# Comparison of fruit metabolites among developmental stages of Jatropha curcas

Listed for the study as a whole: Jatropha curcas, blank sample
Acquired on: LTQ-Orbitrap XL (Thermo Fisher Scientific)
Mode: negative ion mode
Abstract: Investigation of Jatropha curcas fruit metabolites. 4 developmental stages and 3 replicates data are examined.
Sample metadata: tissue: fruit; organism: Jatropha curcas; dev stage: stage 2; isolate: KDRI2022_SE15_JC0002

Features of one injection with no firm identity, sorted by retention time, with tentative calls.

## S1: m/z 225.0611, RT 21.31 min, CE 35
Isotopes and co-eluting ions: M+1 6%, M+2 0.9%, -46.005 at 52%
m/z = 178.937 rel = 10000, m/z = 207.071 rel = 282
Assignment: Ion formula probably C7H13O8-. A better scan would help confirm this. Much of the strong signal is not assigned to this ion.

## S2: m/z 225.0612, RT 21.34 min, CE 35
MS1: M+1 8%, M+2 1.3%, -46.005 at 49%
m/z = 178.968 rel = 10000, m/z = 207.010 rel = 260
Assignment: Ion formula probably C7H13O8-. A better scan would help confirm this. Much of the strong signal is not assigned to this ion.

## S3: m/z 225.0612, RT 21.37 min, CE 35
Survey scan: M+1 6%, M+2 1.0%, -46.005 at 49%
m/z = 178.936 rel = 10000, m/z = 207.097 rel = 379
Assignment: Ion formula probably C7H13O8-. A better scan would help confirm this. Much of the strong signal is not assigned to this ion.

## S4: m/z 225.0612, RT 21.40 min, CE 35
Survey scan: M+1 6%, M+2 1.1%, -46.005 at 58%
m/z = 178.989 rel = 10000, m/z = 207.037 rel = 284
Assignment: Ion formula probably C7H13O8-. Much of the strong signal is not assigned to this ion.

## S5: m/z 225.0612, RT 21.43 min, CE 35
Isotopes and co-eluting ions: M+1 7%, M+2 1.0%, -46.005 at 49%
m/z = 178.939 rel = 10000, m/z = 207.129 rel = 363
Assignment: Ion formula probably C7H13O8-. Much of the strong signal is not assigned to this ion.

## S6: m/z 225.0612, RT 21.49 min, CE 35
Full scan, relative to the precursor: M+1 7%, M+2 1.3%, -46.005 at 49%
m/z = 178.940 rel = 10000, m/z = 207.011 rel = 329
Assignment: Ion formula probably C7H13O8-. A better scan would help confirm this. Much of the strong signal is not assigned to this ion.

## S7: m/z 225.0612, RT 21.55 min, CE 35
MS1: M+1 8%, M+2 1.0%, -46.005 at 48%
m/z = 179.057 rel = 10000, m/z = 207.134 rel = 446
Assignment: Ion formula probably C7H13O8-.
Annotated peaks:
179.057 = C6H11O6- (CH2O2 lost)

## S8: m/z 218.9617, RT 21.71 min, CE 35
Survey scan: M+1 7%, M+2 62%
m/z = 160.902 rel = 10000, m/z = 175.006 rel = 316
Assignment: Ion formula probably C8H5Cl2O3-. A better scan would help confirm this. Much of the strong signal is not assigned to this ion.

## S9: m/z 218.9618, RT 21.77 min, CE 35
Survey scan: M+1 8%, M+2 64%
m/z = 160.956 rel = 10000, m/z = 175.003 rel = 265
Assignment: The ion is C8H5Cl2O3-. Class: Benzene and substituted derivatives.
Annotated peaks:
160.956 = C6H3Cl2O- (C2H2O2 lost)

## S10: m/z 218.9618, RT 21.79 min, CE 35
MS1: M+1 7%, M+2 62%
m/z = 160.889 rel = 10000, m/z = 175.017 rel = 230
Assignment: The ion is C8H5Cl2O3-. A better scan would help confirm this. Much of the strong signal is not assigned to this ion.

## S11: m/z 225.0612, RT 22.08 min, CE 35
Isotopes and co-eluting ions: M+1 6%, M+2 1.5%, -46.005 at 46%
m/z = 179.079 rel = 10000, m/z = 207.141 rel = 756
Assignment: Ion formula probably C7H13O8-. A better scan would help confirm this. Much of the strong signal is not assigned to this ion.

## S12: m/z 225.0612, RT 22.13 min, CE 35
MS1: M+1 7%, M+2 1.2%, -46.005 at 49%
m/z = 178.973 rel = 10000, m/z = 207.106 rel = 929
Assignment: Ion formula probably C7H13O8-. A better scan would help confirm this. Much of the strong signal is not assigned to this ion.

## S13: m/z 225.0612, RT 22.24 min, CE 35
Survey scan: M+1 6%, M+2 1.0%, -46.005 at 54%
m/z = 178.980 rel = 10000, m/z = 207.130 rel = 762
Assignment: Ion formula probably C7H13O8-. A better scan would help confirm this. Much of the strong signal is not assigned to this ion.

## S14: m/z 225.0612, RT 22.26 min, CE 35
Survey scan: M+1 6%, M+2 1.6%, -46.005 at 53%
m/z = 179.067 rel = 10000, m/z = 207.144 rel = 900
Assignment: Ion formula probably C7H13O8-. A better scan would help confirm this. Much of the strong signal is not assigned to this ion.

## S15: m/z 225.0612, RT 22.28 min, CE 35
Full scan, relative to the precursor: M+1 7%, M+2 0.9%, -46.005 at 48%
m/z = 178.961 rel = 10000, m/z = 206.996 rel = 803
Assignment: Ion formula probably C7H13O8-. Much of the strong signal is not assigned to this ion.

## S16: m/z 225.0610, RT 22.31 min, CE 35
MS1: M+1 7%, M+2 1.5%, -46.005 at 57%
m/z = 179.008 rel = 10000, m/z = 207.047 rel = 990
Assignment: Ion formula probably C7H13O8-. A better scan would help confirm this. Much of the strong signal is not assigned to this ion.

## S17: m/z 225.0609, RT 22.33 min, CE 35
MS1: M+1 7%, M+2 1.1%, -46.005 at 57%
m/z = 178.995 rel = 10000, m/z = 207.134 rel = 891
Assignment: Ion formula probably C7H13O8-. Much of the strong signal is not assigned to this ion.

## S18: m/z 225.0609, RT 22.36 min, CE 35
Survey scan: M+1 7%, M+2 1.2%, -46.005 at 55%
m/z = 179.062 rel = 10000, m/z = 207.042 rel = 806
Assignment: Ion formula probably C7H13O8-. A better scan would help confirm this. Much of the strong signal is not assigned to this ion.

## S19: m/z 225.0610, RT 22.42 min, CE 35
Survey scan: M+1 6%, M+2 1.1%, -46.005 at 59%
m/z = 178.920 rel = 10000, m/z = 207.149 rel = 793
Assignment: Ion formula probably C7H13O8-. A better scan would help confirm this. Much of the strong signal is not assigned to this ion.

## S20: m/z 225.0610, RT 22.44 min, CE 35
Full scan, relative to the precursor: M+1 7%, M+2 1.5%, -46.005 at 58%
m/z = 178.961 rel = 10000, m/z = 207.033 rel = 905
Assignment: Ion formula probably C7H13O8-. A better scan would help confirm this. Much of the strong signal is not assigned to this ion.

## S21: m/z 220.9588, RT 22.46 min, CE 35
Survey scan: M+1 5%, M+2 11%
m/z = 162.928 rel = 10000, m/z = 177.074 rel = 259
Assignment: The ion is C8H5Cl2O3-. What was isolated is the M+2 isotope of that ion.

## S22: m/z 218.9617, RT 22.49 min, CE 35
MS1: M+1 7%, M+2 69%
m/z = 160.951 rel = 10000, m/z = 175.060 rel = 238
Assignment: The ion is C8H5Cl2O3-. A better scan would help confirm this. Much of the strong signal is not assigned to this ion.

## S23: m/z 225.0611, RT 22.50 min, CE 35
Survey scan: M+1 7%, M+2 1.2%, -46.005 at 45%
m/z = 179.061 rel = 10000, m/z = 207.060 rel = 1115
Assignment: Ion formula probably C7H13O8-. A better scan would help confirm this. Much of the strong signal is not assigned to this ion.

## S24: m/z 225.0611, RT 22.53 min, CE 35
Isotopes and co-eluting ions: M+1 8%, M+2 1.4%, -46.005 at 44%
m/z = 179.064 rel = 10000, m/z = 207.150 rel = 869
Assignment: Ion formula probably C7H13O8-. A better scan would help confirm this. Much of the strong signal is not assigned to this ion.

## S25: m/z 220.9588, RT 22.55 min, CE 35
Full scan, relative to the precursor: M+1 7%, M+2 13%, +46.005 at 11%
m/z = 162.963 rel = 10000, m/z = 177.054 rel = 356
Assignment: The ion is C8H5Cl2O3-. What was isolated is the M+2 isotope of that ion.

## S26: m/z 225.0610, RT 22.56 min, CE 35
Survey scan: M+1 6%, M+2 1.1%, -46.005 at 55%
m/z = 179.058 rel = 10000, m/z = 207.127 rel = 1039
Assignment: Ion formula probably C7H13O8-. A better scan would help confirm this.
Annotated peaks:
179.058 = C6H11O6- (CH2O2 lost)

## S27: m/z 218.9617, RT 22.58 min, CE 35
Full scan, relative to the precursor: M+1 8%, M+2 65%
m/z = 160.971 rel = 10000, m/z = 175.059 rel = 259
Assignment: The ion is C8H5Cl2O3-. A better scan would help confirm this. Much of the strong signal is not assigned to this ion.

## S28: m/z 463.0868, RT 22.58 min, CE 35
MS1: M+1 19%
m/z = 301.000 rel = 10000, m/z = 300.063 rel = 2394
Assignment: Ion formula probably C21H19O12-. A better scan would help confirm this.
Structure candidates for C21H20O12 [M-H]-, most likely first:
Isoquercitroside, O=c1c(OC2OC(C(O)CO)C(O)C2O)c(-c2ccc(O)c(O)c2)oc2cc(O)cc(O)c12, p=0.21
Spiraeoside, O=c1c(O)c(-c2ccc(OC3OC(CO)C(O)C(O)C3O)c(O)c2)oc2cc(O)cc(O)c12, p=0.03
other, p=0.76

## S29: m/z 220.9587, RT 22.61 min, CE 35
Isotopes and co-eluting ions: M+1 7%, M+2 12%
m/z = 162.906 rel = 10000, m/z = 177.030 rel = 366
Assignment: Ion formula probably C8H5Cl2O3-. What was isolated is the M+2 isotope of that ion.

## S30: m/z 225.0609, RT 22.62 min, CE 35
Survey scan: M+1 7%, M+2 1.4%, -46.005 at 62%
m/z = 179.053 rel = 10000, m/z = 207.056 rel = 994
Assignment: Ion formula probably C7H13O8-. A better scan would help confirm this.

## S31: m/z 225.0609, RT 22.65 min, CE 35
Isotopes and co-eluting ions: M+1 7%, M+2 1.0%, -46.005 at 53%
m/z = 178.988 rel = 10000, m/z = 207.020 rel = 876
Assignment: Ion formula probably C7H13O8-. Much of the strong signal is not assigned to this ion.

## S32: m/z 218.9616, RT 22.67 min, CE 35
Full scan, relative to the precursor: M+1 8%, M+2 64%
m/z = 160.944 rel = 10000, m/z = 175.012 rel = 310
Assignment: Ion formula probably C8H5Cl2O3-. A better scan would help confirm this. Much of the strong signal is not assigned to this ion.

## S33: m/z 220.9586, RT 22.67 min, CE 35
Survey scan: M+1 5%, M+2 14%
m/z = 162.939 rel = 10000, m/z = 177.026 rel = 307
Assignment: The ion is C8H5Cl2O3-. What was isolated is the M+2 isotope of that ion.

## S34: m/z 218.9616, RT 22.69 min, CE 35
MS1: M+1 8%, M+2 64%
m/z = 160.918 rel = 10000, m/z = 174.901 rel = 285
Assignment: The ion is C8H5Cl2O3-. A better scan would help confirm this. Much of the strong signal is not assigned to this ion.
